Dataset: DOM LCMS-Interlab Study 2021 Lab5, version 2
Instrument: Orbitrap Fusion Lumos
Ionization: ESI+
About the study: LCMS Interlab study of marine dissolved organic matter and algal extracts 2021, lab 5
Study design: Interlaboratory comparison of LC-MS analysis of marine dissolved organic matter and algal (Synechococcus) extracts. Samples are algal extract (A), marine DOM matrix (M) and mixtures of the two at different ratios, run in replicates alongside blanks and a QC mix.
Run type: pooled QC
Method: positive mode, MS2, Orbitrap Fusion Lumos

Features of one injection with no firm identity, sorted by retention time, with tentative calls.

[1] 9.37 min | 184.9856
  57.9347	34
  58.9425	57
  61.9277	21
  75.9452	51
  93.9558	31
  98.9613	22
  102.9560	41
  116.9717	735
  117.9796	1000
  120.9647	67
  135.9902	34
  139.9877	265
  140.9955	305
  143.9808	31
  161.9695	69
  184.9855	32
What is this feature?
Likely inorganic or metal-containing ion. Estimated probability 0.80.

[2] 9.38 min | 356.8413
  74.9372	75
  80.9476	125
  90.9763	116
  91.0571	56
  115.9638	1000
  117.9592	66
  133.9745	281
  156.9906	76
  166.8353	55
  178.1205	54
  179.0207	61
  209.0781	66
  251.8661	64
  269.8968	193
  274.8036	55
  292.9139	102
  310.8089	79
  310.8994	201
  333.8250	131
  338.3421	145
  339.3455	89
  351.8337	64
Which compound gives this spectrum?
Likely inorganic or metal-containing ion. Estimated probability 0.80.

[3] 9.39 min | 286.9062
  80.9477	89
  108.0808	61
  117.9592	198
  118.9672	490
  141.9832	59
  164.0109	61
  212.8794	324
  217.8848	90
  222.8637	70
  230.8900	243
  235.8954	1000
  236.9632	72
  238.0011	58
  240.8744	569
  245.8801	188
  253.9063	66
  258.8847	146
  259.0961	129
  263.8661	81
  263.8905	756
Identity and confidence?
Likely inorganic or metal-containing ion. Estimated probability 0.80.

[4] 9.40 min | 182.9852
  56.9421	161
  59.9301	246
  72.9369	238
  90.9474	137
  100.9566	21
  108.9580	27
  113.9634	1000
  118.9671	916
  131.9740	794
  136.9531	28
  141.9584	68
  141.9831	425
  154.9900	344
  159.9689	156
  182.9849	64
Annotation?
Likely inorganic or metal-containing ion. Estimated probability 0.80.

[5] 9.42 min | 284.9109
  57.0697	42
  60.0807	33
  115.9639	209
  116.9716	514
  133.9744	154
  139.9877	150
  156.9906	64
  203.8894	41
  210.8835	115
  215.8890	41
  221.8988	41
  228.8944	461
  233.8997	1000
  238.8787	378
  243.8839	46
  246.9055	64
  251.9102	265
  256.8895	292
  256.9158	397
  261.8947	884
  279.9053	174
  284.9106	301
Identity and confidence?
Likely inorganic or metal-containing ion. Estimated probability 0.80.

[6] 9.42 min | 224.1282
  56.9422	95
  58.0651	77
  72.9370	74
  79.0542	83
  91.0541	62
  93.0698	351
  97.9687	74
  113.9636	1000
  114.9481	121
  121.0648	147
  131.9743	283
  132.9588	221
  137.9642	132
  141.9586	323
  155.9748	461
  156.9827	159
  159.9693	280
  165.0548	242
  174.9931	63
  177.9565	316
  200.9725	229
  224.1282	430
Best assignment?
Best ion formula, uncertain: C12H18NO3+. A better scan would help confirm this. Much of the strong signal is not assigned to this ion.

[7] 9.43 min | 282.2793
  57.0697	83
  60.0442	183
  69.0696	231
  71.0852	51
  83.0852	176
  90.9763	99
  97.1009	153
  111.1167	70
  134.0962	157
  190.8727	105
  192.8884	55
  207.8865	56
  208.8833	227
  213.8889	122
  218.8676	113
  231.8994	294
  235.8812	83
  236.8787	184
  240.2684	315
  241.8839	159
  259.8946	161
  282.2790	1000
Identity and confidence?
Ion formula C18H36NO+; adduct and structure open.

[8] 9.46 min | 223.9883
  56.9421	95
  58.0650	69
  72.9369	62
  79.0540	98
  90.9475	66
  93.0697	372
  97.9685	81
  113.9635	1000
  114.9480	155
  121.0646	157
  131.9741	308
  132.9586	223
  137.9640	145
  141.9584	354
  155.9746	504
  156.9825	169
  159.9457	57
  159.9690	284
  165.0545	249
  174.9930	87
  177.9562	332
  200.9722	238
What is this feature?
Likely inorganic or metal-containing ion. Estimated probability 0.80.

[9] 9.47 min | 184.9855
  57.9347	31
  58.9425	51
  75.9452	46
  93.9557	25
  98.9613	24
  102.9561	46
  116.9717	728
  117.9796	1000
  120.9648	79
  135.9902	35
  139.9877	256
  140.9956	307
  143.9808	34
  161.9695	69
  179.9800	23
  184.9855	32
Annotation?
Likely inorganic or metal-containing ion. Estimated probability 0.80.

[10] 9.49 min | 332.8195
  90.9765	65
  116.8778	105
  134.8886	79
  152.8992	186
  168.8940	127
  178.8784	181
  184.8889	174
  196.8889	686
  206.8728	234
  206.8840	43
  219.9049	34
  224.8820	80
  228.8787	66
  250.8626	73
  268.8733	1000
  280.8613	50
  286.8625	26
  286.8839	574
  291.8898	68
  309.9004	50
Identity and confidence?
Likely inorganic or metal-containing ion. Estimated probability 0.80.

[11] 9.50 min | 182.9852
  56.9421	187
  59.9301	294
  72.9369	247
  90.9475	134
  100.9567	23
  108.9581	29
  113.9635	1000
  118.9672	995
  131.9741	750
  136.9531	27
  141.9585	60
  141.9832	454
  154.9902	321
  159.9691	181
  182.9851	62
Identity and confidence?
Likely inorganic or metal-containing ion. Estimated probability 0.80.

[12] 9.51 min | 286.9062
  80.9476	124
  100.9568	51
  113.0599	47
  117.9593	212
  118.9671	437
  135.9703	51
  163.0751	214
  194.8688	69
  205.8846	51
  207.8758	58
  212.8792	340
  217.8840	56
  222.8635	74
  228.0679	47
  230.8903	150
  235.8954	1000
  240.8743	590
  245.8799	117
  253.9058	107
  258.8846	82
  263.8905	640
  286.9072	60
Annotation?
Likely inorganic or metal-containing ion. Estimated probability 0.80.

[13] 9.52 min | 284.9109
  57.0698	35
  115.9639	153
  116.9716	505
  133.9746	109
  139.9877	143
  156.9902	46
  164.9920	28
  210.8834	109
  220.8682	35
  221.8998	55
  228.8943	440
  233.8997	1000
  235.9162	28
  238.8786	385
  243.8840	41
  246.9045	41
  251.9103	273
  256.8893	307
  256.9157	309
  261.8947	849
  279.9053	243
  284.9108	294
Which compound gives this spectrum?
Likely inorganic or metal-containing ion. Estimated probability 0.80.

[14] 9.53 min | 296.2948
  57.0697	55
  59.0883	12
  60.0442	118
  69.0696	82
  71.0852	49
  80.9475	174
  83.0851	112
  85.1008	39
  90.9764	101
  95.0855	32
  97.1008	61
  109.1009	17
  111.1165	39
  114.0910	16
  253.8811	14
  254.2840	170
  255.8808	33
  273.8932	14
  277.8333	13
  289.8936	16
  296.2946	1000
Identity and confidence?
Ion formula C19H38NO+; adduct and structure open. Estimated probability 1.00.
Peaks:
296.2946 precursor
254.2840 C17H36N+ loss of C2H2O
114.0910 C6H12NO+
111.1165 C8H15+
109.1009 C8H13+
97.1008 C7H13+
95.0855 C7H11+
85.1008 C6H13+
83.0851 C6H11+
71.0852 C5H11+
69.0696 C5H9+
60.0442 C2H6NO+
57.0697 C4H9+

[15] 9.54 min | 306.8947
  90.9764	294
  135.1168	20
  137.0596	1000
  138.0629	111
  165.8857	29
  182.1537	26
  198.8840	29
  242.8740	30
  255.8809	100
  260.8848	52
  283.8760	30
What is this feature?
Likely inorganic or metal-containing ion. A better scan would help confirm this. Estimated probability 0.78.

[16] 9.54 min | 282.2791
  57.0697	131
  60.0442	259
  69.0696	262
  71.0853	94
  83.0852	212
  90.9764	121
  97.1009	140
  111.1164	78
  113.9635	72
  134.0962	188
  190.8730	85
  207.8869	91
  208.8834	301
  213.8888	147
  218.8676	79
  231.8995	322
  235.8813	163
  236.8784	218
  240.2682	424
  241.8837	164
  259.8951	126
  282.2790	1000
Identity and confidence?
Ion formula C18H36NO+; adduct and structure open.

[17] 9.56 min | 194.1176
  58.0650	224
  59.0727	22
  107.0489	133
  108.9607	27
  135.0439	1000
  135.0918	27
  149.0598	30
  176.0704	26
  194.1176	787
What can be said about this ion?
C11H16NO2+; most likely C11H16NO2 as [M]+. No structure assigned. Estimated probability 0.88.
Peaks:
194.1176 precursor
135.0439 C8H7O2+ loss of C3H9N
107.0489 C7H7O+ loss of C4H9NO
58.0650 C3H8N+
Ranked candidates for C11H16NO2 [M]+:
(4-carboxyphenyl)methyl-trimethylazanium, C[N+](C)(C)Cc1ccc(C(=O)O)cc1, p=0.57
(3-carboxyphenyl)methyl-trimethylazanium, C[N+](C)(C)Cc1cccc(C(=O)O)c1, p=0.06
none of these, p=0.37

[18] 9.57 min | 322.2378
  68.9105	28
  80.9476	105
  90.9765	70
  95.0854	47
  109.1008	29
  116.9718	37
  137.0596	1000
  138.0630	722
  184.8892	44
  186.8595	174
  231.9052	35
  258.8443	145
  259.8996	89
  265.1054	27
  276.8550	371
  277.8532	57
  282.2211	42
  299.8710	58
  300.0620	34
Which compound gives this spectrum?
Ion formula C19H32NO3+; adduct and structure open. Much of the strong signal is not assigned to this ion.

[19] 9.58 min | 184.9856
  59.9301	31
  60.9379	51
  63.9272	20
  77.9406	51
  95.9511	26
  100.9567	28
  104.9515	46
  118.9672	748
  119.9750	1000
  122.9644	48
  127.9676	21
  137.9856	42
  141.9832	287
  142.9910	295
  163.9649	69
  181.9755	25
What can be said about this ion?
Likely inorganic or metal-containing ion. Estimated probability 0.80.

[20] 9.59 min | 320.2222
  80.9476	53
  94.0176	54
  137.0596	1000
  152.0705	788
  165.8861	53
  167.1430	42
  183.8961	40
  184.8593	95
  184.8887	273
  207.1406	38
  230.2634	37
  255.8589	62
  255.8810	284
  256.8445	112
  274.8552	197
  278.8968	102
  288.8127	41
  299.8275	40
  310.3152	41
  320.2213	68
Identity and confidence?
C19H30NO3+; most likely C19H29NO3 as [M+H]+. No structure assigned. Likely class: Phenols. Estimated probability 0.84.
Peaks:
320.2213 precursor
167.1430 C11H19O+
152.0705 C8H10NO2+
137.0596 C8H9O2+
Ranked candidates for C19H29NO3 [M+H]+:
N-[(4-hydroxy-3-methoxyphenyl)methyl]undec-10-enamide, C=CCCCCCCCCC(=O)NCc1ccc(O)c(OC)c1, p=0.12
Homocapsaicin, COc1cc(CNC(=O)CCCCCC=CC(C)C)ccc1O, p=0.05
none of these, p=0.83

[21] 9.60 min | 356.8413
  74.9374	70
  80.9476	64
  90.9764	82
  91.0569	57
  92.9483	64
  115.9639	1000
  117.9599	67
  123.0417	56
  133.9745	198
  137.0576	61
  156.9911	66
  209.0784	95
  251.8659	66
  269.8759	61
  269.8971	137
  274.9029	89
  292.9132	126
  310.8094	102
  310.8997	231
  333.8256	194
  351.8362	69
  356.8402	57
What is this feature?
Likely inorganic or metal-containing ion. Estimated probability 0.80.

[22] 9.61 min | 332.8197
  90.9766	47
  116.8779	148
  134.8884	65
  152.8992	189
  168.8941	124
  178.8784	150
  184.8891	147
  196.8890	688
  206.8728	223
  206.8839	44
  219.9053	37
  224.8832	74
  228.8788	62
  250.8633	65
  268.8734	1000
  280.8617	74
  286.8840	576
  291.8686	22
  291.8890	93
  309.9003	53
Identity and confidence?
Likely inorganic or metal-containing ion. Estimated probability 0.80.
